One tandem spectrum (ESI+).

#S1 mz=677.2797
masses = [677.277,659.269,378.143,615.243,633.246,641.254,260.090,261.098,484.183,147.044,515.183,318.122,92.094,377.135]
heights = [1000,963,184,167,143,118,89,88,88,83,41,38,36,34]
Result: Neutral losses: H2O to 659.269. Ranked ion formulas (unconfirmed): C33H40F3N4O8+, score 0.50. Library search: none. CE 27.5.

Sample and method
Study organism: Alsophila spinulosa
Instrument: Q Exactive
Title: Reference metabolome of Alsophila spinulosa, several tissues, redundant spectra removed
